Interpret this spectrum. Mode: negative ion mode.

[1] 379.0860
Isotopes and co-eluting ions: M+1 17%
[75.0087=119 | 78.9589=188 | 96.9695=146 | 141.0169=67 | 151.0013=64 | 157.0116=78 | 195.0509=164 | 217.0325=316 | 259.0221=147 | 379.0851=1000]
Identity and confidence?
[M+Na-2H]- of C12H22O12; probably Lactobionic acid, O=C(O)C(O)C(O)C(OC1OC(CO)C(O)C(O)C1O)C(O)CO or a near isomer. Another ion of the same compound would help confirm this. Elutes at 545 s. Energy setting: 35.
Peaks:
75.0087 C2H3O3-
141.0169 C4H6NaO4-
151.0013 C5H4NaO4-
157.0116 C4H6NaO5-
195.0509 C6H11O7-
217.0325 C6H10NaO7-
379.0851 C12H20NaO12- precursor

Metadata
Organism or sample type: Homo sapiens
Mass spectrometer: Thermo Orbitrap Fusion Lumos Tribrid
Sample metadata: method: HILIC negative mode; clinical group: leukemia; material: pre-infusion CD19 CAR-T cells; outcome: Short term responders; sample source: CAR-T cells
Dataset: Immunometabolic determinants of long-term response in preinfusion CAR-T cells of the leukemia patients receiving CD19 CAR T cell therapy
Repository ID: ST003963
